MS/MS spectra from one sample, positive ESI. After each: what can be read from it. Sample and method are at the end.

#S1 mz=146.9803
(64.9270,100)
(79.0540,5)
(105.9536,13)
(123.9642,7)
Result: Likely inorganic or metal-containing ion. This scan alone may not settle the call. Retention 18.0 min.

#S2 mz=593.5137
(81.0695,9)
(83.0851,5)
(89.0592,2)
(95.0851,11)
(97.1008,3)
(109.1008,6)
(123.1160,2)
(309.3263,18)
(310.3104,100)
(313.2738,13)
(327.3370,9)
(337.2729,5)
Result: Assigned ions: 313.2738 C19H37O3+, 109.1008 C8H13+, 95.0851 C7H11+, 81.0695 C6H9+. Tentative composition C37H69O5+. Much of the strong signal is not assigned to this ion. Retention 17.6 min.

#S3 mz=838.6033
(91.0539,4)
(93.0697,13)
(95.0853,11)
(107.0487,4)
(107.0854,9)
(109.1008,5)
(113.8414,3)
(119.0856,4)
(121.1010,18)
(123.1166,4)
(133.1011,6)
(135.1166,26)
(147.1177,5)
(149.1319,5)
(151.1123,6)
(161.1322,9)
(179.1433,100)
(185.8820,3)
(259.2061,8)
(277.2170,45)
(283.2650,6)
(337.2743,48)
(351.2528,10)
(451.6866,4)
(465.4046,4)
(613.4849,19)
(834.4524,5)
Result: Fragments with one fitting formula: 135.1166 C10H15+, 121.1010 C9H13+, 93.0697 C7H9+. No confident formula. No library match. Retention 16.8 min.

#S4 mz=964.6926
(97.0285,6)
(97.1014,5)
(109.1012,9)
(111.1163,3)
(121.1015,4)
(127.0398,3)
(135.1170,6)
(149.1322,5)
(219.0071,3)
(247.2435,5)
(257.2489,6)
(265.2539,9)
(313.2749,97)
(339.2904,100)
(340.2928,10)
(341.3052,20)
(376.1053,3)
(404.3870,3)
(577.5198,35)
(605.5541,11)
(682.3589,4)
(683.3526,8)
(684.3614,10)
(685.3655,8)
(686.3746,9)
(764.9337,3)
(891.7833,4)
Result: Fragments with one fitting formula: 135.1170 C10H15+, 109.1012 C8H13+, 97.0285 C5H5O2+. No confident formula. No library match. Retention 17.8 min.

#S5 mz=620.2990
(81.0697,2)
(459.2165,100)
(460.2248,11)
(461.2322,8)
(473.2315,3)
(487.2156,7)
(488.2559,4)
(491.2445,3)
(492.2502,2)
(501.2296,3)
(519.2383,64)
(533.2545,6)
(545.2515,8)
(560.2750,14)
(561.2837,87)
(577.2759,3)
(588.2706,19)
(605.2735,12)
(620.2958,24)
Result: Precursor loses CH4O to 588.2706, C2H4O2 to 560.2750. No confident formula. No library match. Retention 16.4 min.

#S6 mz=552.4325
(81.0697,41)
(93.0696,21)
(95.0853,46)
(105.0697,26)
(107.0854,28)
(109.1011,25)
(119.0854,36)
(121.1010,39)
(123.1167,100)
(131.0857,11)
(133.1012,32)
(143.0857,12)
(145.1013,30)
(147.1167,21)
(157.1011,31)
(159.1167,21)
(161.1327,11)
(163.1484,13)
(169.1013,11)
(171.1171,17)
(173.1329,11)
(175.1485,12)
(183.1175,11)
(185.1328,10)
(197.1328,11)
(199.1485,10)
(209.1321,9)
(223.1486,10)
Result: Fragments with one fitting formula: 123.1167 C9H15+, 95.0853 C7H11+, 81.0697 C6H9+. No confident formula. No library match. Retention 17.7 min.

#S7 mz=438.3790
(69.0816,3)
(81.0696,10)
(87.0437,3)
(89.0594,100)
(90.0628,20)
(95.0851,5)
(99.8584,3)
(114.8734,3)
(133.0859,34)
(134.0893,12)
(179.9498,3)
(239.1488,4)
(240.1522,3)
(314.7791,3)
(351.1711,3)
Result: Fragment formulas: 95.0851 C7H11+, 81.0696 C6H9+. C23H52NO6+; most likely C23H48O6 as [M+NH4]+. No structure assigned. Retention 17.0 min.
Ranked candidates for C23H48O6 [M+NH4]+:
  2-[2-[2-[2-(2-tridecoxyethoxy)ethoxy]ethoxy]ethoxy]ethanol, CCCCCCCCCCCCCOCCOCCOCCOCCOCCO, p=10%
  CCCCCCCCCCCC(C)OCCOCCOCCOCCOCCO (in silico), p=7%
  something else, p=83%

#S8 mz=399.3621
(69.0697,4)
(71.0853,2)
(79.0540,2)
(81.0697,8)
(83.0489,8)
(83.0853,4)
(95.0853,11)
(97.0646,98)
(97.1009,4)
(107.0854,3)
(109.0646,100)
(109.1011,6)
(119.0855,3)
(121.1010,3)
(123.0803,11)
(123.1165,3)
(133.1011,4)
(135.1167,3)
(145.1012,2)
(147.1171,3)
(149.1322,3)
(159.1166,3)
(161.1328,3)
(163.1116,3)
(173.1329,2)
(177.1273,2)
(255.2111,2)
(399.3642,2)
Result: Fragment formulas: 123.0803 C8H11O+, 109.0646 C7H9O+, 97.0646 C6H9O+, 95.0853 C7H11+. Tentatively campest-4-en-3-one, CC(C)C(C)CCC(C)C1CCC2C3CCC4=CC(=O)CCC4(C)C3CCC12C (C28H46O, [M+H]+). Retention 16.6 min.
Ranked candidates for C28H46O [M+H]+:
  campest-4-en-3-one, CC(C)C(C)CCC(C)C1CCC2C3CCC4=CC(=O)CCC4(C)C3CCC12C, p=70%
  CCC(C)CCCC(C)C1CCC2C3CCC4=CC(=O)CCC4(C)C3CCC12C, p=3%
  something else, p=27%

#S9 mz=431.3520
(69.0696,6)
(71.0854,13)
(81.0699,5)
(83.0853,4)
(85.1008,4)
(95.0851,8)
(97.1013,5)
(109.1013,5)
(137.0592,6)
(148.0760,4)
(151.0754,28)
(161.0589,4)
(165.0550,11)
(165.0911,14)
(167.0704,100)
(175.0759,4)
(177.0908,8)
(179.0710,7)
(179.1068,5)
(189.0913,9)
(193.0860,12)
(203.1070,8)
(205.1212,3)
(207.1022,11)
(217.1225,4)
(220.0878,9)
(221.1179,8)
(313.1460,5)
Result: Peaks explained: 167.0704 C9H11O3+, 165.0911 C10H13O2+, 151.0754 C9H11O2+, 71.0854 C5H11+. C28H47O3+; most likely C28H46O3 as [M+H]+. No structure assigned. Retention 17.6 min.
Ranked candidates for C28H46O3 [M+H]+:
  CC(=CCC1=C(O)C(C)=C(C)C(=O)C1=O)CCCC(C)CCCC(C)CCCC(C)C, p=25%
  CC1=C(C)C2=C(CCC(C)(CCCC(C)CCCC(C)CCCC(C)C)O2)C(=O)C1=O, p=19%
  2-hexadecyl-2,7,8-trimethyl-3,4-dihydrochromene-5,6-dione, CCCCCCCCCCCCCCCCC1(C)CCC2=C(O1)C(C)=C(C)C(=O)C2=O, p=3%
  something else, p=53%

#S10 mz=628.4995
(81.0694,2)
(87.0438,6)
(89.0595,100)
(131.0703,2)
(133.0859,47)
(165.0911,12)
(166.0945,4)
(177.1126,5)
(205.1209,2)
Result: Main product ions: 165.0911 C10H13O2+, 133.0859 C6H13O3+, 89.0595 C4H9O2+, 87.0438 C4H7O2+. C32H70NO10+; most likely C32H66O10 as [M+NH4]+. No structure assigned. Class: Organooxygen compounds. Retention 17.3 min.
Ranked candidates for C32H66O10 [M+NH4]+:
  CCCCCCCCCCCCCCOCCOCCOCCOCCOCCOCCOCCOCCOCCO, p=53%
  something else, p=47%

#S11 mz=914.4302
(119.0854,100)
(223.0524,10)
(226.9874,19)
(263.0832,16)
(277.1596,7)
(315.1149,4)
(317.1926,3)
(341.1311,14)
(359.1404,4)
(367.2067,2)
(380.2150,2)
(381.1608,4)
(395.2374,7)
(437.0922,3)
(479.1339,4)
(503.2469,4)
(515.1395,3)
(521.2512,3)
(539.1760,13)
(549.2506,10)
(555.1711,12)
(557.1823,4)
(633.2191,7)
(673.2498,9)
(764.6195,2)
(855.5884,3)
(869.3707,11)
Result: Precursor loses C2H7N to 869.3707. Fragments with one fitting formula: 119.0854 C9H11+. No confident formula. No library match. Retention 17.0 min.

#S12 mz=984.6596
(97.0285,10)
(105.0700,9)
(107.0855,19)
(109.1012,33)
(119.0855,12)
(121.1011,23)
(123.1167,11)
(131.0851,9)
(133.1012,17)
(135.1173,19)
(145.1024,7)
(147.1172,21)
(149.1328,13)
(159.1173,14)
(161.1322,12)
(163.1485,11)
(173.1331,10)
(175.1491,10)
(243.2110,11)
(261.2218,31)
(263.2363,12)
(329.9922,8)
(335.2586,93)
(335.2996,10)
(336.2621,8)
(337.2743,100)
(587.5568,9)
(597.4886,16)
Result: Fragments with one fitting formula: 147.1172 C11H15+, 121.1011 C9H13+, 109.1012 C8H13+. No confident formula. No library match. Retention 17.4 min.

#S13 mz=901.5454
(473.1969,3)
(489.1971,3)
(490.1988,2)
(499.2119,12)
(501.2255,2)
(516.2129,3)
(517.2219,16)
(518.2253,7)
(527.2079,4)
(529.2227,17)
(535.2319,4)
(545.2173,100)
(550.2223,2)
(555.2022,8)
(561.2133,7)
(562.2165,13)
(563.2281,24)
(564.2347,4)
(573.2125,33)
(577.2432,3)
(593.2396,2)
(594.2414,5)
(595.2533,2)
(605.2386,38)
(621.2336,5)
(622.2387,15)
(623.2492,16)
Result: C55H73N4O7+; most likely C55H72N4O7 as [M+H]+. No structure assigned. Retention 18.0 min.
Ranked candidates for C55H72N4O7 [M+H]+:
  C=Cc1c(C)c2cc3nc(c4c5[nH]c(cc6nc(cc1[nH]2)C(C=O)=C6CC)c(C)c5C(=O)C4(O)C(=O)OC)C(CCC(=O)OCC=C(C)CCCC(C)CCCC(C)CCCC(C)C)C3C, p=30%
  something else, p=70%

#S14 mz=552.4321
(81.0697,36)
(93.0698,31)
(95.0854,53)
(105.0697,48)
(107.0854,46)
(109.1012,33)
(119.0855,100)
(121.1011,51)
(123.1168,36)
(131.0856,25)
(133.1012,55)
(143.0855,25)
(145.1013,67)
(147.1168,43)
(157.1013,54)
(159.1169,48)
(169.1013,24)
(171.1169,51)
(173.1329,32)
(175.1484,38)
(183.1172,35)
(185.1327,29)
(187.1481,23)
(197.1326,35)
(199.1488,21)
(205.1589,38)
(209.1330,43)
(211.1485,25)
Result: Fragments with one fitting formula: 145.1013 C11H13+, 133.1012 C10H13+, 119.0855 C9H11+. Tentative formulas, best first: C38H54N3+ (score 0.11, explains 95%). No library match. Retention 16.5 min.

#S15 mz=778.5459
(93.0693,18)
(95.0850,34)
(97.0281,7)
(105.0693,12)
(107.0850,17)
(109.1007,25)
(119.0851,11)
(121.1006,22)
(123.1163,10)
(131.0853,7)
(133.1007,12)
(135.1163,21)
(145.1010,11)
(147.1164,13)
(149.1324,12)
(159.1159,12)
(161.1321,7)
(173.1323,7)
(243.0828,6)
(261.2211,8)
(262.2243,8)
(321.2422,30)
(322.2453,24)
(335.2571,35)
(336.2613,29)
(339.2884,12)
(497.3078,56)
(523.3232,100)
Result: Fragments with one fitting formula: 121.1006 C9H13+, 109.1007 C8H13+, 95.0850 C7H11+. No confident formula. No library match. Retention 17.0 min.

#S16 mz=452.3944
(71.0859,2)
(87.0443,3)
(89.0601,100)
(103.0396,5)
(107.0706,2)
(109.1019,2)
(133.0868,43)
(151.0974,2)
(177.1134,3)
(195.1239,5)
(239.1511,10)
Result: Tentatively CCCCCCCCCCCCCCOCCOCCOCCOCCOCCO or a related isomer (C24H50O6, [M+NH4]+). Class: Organooxygen compounds. Retention 18.0 min.
Ranked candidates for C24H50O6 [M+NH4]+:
  CCCCCCCCCCCCCCOCCOCCOCCOCCOCCO, p=43%
  something else, p=57%

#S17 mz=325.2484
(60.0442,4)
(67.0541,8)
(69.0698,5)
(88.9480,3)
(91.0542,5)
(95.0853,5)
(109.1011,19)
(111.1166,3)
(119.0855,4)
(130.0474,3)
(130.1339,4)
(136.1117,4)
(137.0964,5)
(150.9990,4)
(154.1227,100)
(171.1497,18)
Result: Fragments: 171.1497 C9H19N2O+, 154.1227 C9H16NO+, 109.1011 C8H13+, 67.0541 C5H7+. C18H33N2O3+; most likely C18H32N2O3 as [M+H]+. No structure assigned. Retention 17.6 min.

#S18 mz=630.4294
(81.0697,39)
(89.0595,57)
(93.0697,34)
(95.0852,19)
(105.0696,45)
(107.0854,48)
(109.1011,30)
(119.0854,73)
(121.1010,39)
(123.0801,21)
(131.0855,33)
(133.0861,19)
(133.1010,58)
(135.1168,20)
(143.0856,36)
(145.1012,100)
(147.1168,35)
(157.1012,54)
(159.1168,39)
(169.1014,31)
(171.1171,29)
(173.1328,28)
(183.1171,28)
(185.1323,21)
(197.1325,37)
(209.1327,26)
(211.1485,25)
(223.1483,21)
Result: Fragments with one fitting formula: 145.1012 C11H13+, 133.1010 C10H13+, 119.0854 C9H11+. No confident formula. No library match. Retention 16.8 min.

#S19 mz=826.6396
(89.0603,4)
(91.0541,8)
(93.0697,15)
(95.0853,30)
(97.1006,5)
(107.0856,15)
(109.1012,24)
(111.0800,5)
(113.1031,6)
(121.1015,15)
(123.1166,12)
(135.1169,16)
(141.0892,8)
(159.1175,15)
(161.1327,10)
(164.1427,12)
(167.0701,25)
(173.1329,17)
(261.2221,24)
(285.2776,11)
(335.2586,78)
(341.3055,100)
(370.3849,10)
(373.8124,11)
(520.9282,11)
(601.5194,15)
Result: Fragments with one fitting formula: 173.1329 C13H17+, 109.1012 C8H13+, 95.0853 C7H11+. No confident formula. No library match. Retention 17.8 min.

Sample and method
Sample origin: Piper
Instrument: Orbitrap ID-X
Preparation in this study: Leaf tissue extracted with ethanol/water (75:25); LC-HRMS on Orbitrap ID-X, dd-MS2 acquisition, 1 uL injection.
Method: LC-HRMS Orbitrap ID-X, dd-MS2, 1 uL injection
Extract: ethanol/water 75:25
Material: leaf
Dataset: Piper Plants LC-HRMS Screening
